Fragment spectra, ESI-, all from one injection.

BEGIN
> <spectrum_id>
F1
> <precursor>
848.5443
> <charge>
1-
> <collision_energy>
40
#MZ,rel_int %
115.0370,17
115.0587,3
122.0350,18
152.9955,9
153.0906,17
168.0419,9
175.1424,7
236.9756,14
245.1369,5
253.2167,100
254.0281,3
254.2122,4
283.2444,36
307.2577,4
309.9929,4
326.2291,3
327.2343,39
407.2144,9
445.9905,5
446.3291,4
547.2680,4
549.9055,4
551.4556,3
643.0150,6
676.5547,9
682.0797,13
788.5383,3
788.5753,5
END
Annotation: Tentative composition C47H79NO10P-. This spectrum alone may not be enough to confirm it. tR 667 s.

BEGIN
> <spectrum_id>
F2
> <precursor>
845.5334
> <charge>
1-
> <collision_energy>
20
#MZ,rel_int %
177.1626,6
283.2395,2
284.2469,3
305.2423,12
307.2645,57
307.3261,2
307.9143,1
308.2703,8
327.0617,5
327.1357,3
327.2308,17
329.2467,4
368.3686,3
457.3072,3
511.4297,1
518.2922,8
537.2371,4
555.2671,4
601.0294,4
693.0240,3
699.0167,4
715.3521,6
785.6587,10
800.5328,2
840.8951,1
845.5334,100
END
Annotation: Composition C48H78O10P-; not identified further. This scan alone may not settle the call. tR 670 s.

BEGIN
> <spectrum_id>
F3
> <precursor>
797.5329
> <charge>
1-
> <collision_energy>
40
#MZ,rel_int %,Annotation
125.0995,5,
227.1984,6,
259.2369,3,
277.2163,8,C18H29O2-
280.2407,6,
281.2491,48,
282.2461,9,
283.2587,11,
303.2283,15,
305.2483,100,C20H33O2-
306.2457,11,
328.2366,7,
454.1628,5,
563.5386,4,C37H71O3-
679.6241,5,
END
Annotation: Ion C44H78O10P-, likely [M-H]- of C44H79O10P; structure open. Class: Glycerophospholipids. This scan alone may not settle the call. Estimated probability 0.93. tR 673 s.

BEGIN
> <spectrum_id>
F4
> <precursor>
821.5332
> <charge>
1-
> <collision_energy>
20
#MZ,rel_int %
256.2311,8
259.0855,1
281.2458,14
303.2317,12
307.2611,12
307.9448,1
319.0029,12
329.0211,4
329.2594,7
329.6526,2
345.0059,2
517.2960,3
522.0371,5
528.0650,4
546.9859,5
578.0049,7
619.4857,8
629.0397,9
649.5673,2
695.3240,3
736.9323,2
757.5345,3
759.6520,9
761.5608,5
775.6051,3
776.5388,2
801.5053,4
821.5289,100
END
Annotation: Tentative composition C46H78O10P-. This ion alone may not settle the call. tR 677 s.

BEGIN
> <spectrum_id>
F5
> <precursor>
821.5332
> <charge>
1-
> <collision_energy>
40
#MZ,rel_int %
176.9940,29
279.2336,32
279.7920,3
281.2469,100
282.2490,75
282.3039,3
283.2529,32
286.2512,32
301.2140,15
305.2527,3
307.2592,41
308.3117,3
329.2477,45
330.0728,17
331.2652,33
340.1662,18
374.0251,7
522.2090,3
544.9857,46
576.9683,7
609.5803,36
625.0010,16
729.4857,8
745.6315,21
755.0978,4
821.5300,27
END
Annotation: Tentative composition C46H78O10P-. This ion alone may not settle the call. tR 677 s.

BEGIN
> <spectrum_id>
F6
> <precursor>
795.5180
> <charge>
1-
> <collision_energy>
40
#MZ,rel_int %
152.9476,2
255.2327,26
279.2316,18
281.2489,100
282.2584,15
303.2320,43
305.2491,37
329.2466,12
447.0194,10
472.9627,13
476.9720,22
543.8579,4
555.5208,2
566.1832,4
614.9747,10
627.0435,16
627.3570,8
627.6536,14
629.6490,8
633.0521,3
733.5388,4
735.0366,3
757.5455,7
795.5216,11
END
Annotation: Composition C44H76O10P-; not identified further. tR 682 s.

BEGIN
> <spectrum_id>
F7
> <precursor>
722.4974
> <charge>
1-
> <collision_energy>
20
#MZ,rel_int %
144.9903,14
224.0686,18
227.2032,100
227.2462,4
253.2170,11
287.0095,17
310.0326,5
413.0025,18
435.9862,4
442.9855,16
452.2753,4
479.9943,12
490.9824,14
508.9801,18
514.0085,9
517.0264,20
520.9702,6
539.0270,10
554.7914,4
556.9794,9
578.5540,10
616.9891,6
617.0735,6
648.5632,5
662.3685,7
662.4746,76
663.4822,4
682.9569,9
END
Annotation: Composition C37H73NO10P-; not identified further. tR 682 s.

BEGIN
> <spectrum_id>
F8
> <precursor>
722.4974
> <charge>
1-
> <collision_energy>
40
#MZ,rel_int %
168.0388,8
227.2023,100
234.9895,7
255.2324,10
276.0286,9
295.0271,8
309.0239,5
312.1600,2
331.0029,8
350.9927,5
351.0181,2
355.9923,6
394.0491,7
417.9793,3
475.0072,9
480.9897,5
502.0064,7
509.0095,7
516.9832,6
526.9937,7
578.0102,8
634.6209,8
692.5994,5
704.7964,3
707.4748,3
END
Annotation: Composition C37H73NO10P-; not identified further. tR 683 s.

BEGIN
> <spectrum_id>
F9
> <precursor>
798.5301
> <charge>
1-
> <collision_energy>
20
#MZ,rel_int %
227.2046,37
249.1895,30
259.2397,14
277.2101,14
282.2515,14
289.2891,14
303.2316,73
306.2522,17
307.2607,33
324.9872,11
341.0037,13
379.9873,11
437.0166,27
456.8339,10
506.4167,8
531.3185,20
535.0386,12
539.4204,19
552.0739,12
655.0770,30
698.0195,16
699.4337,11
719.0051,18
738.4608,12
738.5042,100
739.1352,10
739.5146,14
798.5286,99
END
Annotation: Ion C43H77NO10P-, likely [M+CH3COO]- of C41H74NO8P; structure open. tR 684 s.

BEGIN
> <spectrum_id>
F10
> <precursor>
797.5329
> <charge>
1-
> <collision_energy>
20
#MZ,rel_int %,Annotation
110.8978,1,
241.2191,7,
279.2311,20,C18H31O2-
281.2474,19,C18H33O2-
295.9771,2,
305.2468,42,C20H33O2-
305.3285,2,
306.2262,4,
307.2631,11,C20H35O2-
325.0272,6,
338.0887,7,
350.9802,6,
471.2266,10,
506.0190,7,
515.2798,2,
554.0646,2,
600.8904,2,
622.9581,1,
637.9992,2,
668.9973,5,
676.9714,8,
737.5466,3,
738.5105,11,
769.6414,3,
777.0580,3,
779.9869,1,
793.7862,1,
797.5287,100,C44H78O10P- precursor
END
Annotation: Composition C44H78O10P-; not identified further. Class: Glycerophospholipids. This scan alone may not settle the call. Estimated probability 0.98. tR 687 s.

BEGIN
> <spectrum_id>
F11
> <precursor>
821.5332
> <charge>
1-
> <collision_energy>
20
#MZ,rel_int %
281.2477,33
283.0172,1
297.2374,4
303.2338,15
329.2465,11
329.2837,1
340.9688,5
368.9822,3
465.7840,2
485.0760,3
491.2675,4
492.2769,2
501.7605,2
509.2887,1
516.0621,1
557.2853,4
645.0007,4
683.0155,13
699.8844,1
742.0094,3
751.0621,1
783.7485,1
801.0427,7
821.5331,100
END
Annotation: Composition C46H78O10P-; not identified further. tR 691 s.

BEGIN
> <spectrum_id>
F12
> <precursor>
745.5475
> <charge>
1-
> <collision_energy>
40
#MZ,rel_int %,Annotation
152.9957,10,
168.0429,98,C8H8O4-•
168.0961,2,
170.0228,7,
179.9930,17,
201.1631,13,
253.2164,31,C16H29O2-
255.2280,15,
279.2341,11,
322.9789,10,
394.0351,11,
417.0068,3,
461.0032,15,
461.0497,2,
683.5911,10,
685.4431,8,
685.5259,100,C39H73O9-
685.6641,2,
685.8021,3,
686.7025,4,
689.1917,4,
END
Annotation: Tentative composition C41H77O11-. Estimated probability 0.61. tR 693 s.

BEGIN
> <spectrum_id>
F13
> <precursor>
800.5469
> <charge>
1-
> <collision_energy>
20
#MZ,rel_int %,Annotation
105.0745,6,
253.1571,3,
253.2179,15,
254.2196,4,
269.0021,8,
279.2354,49,
284.2639,4,
478.2897,3,
504.3097,4,
527.0759,7,
553.0007,4,
577.0748,2,
600.9930,3,
679.0081,3,
739.5134,2,
740.5201,100,C41H75NO8P-
740.7427,2,
741.0228,2,
741.4655,4,
741.5265,18,C41H76NO8P-•
800.5503,4,C43H79NO10P- precursor
END
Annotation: Ion C43H79NO10P-, likely [M+HCOO]- of C42H78NO8P; structure open. Class: Glycerophospholipids. This scan alone may not settle the call. Estimated probability 0.93. tR 694 s.

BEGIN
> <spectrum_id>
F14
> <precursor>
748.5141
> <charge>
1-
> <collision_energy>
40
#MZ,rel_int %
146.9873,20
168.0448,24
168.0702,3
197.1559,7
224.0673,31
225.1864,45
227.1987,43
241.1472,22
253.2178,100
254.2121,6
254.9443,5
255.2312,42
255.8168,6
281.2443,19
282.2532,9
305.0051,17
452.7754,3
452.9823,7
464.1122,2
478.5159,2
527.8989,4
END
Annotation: Composition C39H75NO10P-; not identified further. tR 698 s.

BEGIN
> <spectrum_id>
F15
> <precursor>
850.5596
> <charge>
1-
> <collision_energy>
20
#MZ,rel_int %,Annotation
224.0688,3,
281.2454,3,
286.2569,10,
301.2156,16,C20H29O2-
303.2320,4,
417.2413,4,
494.0221,4,
500.9727,4,
507.3238,4,C29H48O5P-
526.2932,5,C27H45NO7P-
564.9931,5,
685.0536,7,
746.0345,4,
790.4577,3,
790.5360,100,C45H77NO8P-
790.8145,2,
790.9136,2,
791.5436,12,C45H78NO8P-•
796.4574,2,
END
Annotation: Probably PE 40:6, C45H78NO8P, as [M+CH3COO]-. Estimated probability 0.79. tR 699 s.

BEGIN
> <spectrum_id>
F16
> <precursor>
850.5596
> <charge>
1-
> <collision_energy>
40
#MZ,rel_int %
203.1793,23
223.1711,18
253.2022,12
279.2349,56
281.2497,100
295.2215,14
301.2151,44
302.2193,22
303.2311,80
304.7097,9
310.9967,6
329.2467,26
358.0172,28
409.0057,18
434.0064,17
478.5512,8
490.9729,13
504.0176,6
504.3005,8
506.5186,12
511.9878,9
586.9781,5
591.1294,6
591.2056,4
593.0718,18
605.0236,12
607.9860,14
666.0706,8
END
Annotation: Composition C47H81NO10P-; not identified further. This scan alone may not settle the call. tR 699 s.

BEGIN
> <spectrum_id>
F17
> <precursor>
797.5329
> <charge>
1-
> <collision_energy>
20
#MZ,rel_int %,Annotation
116.0303,1,
178.9861,1,
279.2312,10,C18H31O2-
280.2807,1,
281.2472,26,C18H33O2-
281.7495,1,
282.2507,3,
305.2480,19,C20H33O2-
435.0061,5,
480.3022,4,
488.9920,5,
518.2982,4,C26H47O8P-•
564.9709,2,
571.0139,3,
632.9570,1,
670.9327,1,
710.0933,1,
712.0689,1,
714.5062,2,
735.0002,1,
737.5743,1,
797.5327,100,C44H78O10P- precursor
END
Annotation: Composition C44H78O10P-; not identified further. Estimated probability 0.98. tR 700 s.

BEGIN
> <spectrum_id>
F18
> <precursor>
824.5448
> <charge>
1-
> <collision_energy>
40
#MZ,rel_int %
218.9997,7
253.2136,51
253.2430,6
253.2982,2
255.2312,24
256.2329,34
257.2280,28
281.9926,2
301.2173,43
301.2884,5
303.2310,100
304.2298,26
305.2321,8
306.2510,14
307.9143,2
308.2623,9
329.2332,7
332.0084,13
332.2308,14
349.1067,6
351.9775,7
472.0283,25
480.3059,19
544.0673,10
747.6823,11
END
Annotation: Ion C45H79NO10P-, likely [M+HCOO]- of C44H78NO8P; structure open. tR 700 s.

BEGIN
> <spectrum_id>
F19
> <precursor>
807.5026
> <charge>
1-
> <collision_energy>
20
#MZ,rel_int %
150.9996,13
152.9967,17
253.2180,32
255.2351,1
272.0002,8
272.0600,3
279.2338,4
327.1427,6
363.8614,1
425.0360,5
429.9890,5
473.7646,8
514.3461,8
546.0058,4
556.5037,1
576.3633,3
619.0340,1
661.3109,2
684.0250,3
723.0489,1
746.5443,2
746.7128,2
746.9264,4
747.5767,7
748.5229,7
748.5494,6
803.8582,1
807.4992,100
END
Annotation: Composition C41H76O13P-; not identified further. This scan alone may not settle the call. tR 703 s.

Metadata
Mass spectrometer: Agilent 6560 Ion Mobility
Method: negative mode, DDA, reversed phase lipidomics
Run type: pooled QC
Run details: chromatography: Reversed phase; Thermo Hypersil GOLD aQ (100 x 2.1mm,1.9um); material: Kidney
Data set: Hypertonic stress promotes intracellular lipid accumulation via glutamine anaplerosis
Repository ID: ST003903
